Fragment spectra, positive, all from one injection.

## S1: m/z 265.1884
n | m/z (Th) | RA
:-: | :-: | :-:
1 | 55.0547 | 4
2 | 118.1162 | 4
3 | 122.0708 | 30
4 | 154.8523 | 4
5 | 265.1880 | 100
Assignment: Likely formula C13H26N2O2 ([M+Na]+, ion C13H26N2NaO2+). This ion alone may not settle the call. Estimated probability 0.81. Elutes at 3.8 min.
Fragment ions: m/z 265.1880 precursor; m/z 55.0547 C4H7+

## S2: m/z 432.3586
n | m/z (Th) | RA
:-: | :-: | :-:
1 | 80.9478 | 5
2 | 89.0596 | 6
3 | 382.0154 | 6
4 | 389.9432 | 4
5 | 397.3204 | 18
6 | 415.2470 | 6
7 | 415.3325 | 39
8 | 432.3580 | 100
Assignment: Tentative composition C26H46N3O2+. Estimated probability 0.73. Elutes at 4.3 min.
Fragment ions: m/z 432.3580 precursor; m/z 415.3325 C26H43N2O2+ (NH3 lost); m/z 397.3204 C26H41N2O+ (H2O + NH3 lost)

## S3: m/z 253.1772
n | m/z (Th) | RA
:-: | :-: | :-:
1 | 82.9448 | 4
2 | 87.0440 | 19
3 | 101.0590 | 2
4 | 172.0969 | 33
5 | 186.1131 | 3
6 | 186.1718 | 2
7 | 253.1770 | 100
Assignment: By mass alone: 87.0440 C4H7O2+. No confident formula. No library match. Elutes at 4.5 min.

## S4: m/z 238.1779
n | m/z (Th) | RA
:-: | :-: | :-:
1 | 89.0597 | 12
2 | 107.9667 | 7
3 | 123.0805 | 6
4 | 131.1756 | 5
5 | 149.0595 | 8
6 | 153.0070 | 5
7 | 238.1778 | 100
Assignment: Composition C12H25NNaO2+; not identified further. This ion alone may not settle the call. Elutes at 3.9 min.

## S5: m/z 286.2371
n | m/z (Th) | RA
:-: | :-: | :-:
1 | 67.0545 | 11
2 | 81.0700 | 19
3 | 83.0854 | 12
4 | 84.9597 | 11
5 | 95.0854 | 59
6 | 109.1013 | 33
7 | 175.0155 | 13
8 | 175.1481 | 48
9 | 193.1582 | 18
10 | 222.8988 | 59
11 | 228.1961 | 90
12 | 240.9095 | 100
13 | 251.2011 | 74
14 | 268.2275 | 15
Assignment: Composition C16H32NO3+; not identified further. Estimated probability 0.97. Elutes at 4.5 min.
Fragment ions: m/z 268.2275 C16H30NO2+ (H2O lost); m/z 251.2011 C16H27O2+ (H2O + NH3 lost); m/z 228.1961 C13H26NO2+ (C3H6O lost); m/z 193.1582 C13H21O+ (C3H11NO2 lost); m/z 175.1481 C13H19+; m/z 109.1013 C8H13+; m/z 95.0854 C7H11+; m/z 83.0854 C6H11+; m/z 81.0700 C6H9+; m/z 67.0545 C5H7+

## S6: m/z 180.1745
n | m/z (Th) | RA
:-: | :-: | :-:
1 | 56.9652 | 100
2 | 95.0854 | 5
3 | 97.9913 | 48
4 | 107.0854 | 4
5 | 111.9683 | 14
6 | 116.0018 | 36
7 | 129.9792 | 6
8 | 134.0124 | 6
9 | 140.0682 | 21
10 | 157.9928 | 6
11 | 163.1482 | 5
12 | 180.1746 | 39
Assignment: Composition C12H22N+; not identified further. Possibly formed in the source. Some main peaks are unassigned, so the spectrum may be mixed. Elutes at 4.4 min.

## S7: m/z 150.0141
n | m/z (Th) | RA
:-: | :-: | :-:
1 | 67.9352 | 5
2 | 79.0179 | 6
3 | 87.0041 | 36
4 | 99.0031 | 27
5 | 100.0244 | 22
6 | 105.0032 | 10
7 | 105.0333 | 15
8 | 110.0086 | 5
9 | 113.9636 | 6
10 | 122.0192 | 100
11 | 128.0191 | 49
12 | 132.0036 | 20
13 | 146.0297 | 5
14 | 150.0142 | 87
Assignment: Mass differences fit H2O to 132.0036, CO to 122.0192. By mass alone: 79.0179 C5H3O+. No confident formula. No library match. Elutes at 4.1 min.

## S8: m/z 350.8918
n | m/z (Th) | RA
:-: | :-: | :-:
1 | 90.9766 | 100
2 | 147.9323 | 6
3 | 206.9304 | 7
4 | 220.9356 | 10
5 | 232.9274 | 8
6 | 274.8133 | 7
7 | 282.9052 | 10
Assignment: Likely inorganic or metal-containing ion. Estimated probability 0.80. Elutes at 4.6 min.

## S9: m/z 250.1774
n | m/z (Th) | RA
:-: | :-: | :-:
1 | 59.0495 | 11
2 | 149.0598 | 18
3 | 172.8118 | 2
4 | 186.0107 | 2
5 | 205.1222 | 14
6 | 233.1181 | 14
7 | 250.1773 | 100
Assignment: Composition C13H25NNaO2+; not identified further. This ion alone may not settle the call. Elutes at 4.6 min.

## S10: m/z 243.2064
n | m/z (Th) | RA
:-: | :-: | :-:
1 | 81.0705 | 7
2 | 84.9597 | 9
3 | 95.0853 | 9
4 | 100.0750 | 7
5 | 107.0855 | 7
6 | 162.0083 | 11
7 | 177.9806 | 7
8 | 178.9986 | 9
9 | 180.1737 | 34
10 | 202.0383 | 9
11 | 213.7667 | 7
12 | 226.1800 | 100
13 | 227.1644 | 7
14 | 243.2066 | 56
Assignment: Tentative composition C13H27N2O2+. Estimated probability 0.76. Elutes at 3.7 min.
Fragment ions: m/z 243.2066 precursor; m/z 226.1800 C13H24NO2+ (NH3 lost); m/z 180.1737 C12H22N+ (CH5NO2 lost); m/z 107.0855 C8H11+; m/z 100.0750 C5H10NO+; m/z 95.0853 C7H11+; m/z 81.0705 C6H9+

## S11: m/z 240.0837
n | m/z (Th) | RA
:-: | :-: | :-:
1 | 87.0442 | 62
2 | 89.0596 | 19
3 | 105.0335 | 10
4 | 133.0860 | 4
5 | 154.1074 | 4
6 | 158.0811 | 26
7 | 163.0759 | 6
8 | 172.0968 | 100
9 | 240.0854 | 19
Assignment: By mass alone: 172.0968 C8H14NO3+, 158.0811 C7H12NO3+, 89.0596 C4H9O2+, 87.0442 C4H7O2+. Often a marker: 89.0596 (polyethylene glycol unit); isomers are possible. Tentative formulas, best first: C9H15NNaO5+, score 0.16. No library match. Elutes at 4.3 min.

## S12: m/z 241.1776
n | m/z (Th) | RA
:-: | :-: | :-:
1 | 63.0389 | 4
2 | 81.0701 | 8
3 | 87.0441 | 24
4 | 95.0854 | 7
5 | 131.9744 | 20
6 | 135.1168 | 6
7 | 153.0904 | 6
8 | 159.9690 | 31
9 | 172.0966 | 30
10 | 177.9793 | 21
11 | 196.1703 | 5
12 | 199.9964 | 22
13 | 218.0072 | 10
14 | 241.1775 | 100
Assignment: No confident formula. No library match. Elutes at 3.7 min.

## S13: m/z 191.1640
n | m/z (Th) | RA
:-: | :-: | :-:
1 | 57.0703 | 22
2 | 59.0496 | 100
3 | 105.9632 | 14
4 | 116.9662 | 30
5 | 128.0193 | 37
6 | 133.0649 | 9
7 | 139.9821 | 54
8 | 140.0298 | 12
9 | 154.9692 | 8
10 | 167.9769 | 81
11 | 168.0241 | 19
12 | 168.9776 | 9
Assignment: Likely formula C10H22O3 ([M+H]+, ion C10H23O3+). Some main peaks are unassigned, so the spectrum may be mixed. Elutes at 3.8 min.

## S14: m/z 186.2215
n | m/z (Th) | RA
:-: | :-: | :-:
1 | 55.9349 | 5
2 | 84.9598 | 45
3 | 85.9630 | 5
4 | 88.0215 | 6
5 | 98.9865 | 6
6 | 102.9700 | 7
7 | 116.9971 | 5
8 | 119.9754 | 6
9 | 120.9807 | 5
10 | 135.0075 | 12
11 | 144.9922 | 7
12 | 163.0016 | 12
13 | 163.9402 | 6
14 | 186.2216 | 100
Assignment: Tentative composition C12H28N+. The call may need more than this one scan. Elutes at 4.5 min.

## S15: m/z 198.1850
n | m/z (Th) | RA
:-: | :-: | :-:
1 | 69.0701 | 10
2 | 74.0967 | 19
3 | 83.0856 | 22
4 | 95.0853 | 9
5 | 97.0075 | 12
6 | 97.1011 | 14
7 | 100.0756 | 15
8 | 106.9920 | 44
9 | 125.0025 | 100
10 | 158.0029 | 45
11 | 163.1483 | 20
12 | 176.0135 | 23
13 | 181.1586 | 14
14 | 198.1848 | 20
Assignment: Tentative composition C12H24NO+. Some main peaks are unassigned, so the spectrum may be mixed. Elutes at 4.1 min.

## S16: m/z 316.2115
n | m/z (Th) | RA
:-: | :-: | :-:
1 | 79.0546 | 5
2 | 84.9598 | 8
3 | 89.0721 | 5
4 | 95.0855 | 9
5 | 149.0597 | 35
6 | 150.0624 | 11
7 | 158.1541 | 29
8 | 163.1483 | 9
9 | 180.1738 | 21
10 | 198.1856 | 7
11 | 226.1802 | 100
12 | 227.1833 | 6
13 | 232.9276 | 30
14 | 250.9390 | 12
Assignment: Tentative composition C16H30NO5+. The call may need more than this one scan. Estimated probability 0.70. Elutes at 4.6 min.
Fragment ions: m/z 226.1802 C13H24NO2+ (C3H6O3 lost); m/z 198.1856 C12H24NO+; m/z 180.1738 C12H22N+; m/z 163.1483 C12H19+; m/z 158.1541 C9H20NO+; m/z 149.0597 C9H9O2+; m/z 95.0855 C7H11+; m/z 79.0546 C6H7+

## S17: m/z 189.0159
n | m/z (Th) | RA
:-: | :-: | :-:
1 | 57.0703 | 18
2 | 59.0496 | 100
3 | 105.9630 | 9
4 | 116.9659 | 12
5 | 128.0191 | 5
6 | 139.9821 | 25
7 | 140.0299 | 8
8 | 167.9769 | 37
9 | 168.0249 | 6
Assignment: Likely inorganic or metal-containing ion. Estimated probability 0.80. Elutes at 4.0 min.

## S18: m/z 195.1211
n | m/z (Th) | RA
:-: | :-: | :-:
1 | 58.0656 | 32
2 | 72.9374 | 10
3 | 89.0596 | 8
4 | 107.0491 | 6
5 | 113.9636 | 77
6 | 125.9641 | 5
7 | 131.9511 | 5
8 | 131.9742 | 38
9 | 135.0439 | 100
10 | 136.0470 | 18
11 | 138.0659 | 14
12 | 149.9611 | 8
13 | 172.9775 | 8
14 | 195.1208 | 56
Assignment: Tentative composition C11H16NO2+. The selected precursor is its M+1 isotope peak. Elutes at 4.1 min.

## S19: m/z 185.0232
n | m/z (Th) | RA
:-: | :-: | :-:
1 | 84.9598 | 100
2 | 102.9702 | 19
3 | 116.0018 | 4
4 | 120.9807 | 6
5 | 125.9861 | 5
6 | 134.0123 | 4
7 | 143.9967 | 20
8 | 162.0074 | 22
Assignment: Reads as calcium adduct ion (CaC5H9N2O3+). Estimated probability 0.93. Elutes at 3.7 min.

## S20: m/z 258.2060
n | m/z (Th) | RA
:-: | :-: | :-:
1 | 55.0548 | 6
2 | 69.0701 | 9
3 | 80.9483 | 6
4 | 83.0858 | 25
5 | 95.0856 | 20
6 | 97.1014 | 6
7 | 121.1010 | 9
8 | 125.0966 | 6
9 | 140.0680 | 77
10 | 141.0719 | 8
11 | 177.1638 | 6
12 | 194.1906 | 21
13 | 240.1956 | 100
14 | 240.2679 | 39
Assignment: Likely formula C14H27NO3 ([M+H]+, ion C14H28NO3+). Estimated probability 0.90. Elutes at 4.6 min.
Structure candidates for C14H27NO3 [M+H]+, most likely first: 14-amino-14-oxotetradecanoic acid, NC(=O)CCCCCCCCCCCCC(=O)O (in silico), p=16%; something else, p=84%
Fragment ions: m/z 240.1956 C14H26NO2+ (H2O lost); m/z 194.1906 C13H24N+ (CH2O2 + H2O lost); m/z 177.1638 C13H21+ (CH7NO3 lost); m/z 125.0966 C8H13O+; m/z 121.1010 C9H13+; m/z 97.1014 C7H13+; m/z 95.0856 C7H11+; m/z 83.0858 C6H11+; m/z 69.0701 C5H9+; m/z 55.0548 C4H7+

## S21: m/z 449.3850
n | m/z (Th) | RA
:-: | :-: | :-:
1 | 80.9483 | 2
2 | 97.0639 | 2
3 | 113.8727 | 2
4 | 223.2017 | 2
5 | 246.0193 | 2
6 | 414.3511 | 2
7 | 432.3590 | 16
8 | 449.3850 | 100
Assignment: Mass differences fit NH3 to 432.3590. Tentative formulas, best first: C26H49N4O2+, score 0.88. Top candidate: [M+H]+ of C26H48N4O2. Under C26H49N4O2+: fragments: 432.3590 C26H46N3O2+, 97.0639 C6H9O+. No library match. Elutes at 4.4 min.

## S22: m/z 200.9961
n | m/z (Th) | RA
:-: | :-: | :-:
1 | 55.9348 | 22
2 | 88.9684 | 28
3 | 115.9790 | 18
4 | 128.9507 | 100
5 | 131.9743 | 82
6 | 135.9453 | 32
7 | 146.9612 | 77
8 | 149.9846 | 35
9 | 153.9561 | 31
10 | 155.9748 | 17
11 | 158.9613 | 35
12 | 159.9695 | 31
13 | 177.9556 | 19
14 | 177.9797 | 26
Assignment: Likely inorganic or metal-containing ion. Estimated probability 0.80. Elutes at 3.6 min.

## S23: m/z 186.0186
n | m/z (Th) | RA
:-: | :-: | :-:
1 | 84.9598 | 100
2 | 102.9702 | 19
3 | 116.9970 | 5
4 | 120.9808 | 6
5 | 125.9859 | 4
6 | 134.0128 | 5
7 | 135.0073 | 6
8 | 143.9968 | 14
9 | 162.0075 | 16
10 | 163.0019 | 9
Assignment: Reads as calcium adduct ion (CaC4H8N3O3+). Estimated probability 0.61. Elutes at 3.9 min.

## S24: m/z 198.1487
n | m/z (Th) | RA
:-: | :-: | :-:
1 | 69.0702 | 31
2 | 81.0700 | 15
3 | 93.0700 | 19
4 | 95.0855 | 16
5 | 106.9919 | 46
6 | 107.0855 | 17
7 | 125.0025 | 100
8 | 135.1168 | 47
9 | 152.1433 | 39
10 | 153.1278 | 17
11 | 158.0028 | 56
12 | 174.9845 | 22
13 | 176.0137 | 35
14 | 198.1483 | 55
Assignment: Tentative composition C11H20NO2+. Elutes at 3.5 min.

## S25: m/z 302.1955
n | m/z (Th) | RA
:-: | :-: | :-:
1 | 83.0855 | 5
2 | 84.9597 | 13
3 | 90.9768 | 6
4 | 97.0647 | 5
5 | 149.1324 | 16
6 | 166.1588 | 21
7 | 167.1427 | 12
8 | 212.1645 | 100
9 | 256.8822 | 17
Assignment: Tentative composition C15H28NO5+. Estimated probability 0.63. Elutes at 4.5 min.
Structure candidates for C15H27NO5 [M+H]+, most likely first: 12-(1-carboxyethylamino)-12-oxododecanoic acid, CC(NC(=O)CCCCCCCCCCC(=O)O)C(=O)O (in silico), p=12%; something else, p=88%
Fragment ions: m/z 212.1645 C12H22NO2+ (C3H6O3 lost); m/z 167.1427 C11H19O+; m/z 166.1588 C11H20N+; m/z 149.1324 C11H17+; m/z 97.0647 C6H9O+; m/z 83.0855 C6H11+

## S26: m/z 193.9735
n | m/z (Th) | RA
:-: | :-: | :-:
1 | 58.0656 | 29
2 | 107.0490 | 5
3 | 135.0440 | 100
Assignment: No confident formula. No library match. Elutes at 4.1 min.

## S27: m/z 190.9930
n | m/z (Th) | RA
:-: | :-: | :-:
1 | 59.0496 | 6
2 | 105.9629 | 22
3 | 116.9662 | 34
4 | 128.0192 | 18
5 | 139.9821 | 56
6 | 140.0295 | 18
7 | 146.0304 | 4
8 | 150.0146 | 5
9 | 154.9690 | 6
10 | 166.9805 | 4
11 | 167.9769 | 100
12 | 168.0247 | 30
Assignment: Likely inorganic or metal-containing ion. Estimated probability 0.80. Elutes at 4.2 min.

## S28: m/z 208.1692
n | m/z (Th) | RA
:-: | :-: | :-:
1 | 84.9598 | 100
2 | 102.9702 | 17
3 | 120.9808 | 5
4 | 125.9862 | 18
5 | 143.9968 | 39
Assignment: Composition C13H22NO+; not identified further. This ion alone may not settle the call. Some main peaks are unassigned, so the spectrum may be mixed. Elutes at 4.4 min.

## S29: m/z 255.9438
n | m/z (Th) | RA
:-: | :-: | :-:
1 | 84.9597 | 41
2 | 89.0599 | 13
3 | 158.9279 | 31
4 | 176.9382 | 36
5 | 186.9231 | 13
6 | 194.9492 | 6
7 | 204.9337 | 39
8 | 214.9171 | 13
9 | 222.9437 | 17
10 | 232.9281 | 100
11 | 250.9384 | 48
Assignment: Likely inorganic or metal-containing ion. Estimated probability 0.80. Elutes at 4.1 min.

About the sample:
Organism listed for the study: Homo sapiens
MS platform: Q Exactive
Preparation in this study: Thermo Q Exactive, C18 reversed-phase UHPLC, positive polarity data-dependent LC-MS/MS.
Sample: material: baby formula; method: C18 RP-UHPLC, positive mode, Q Exactive; product: Abbott Pro Sensitive
Data set: FOOD Project - Baby Formula
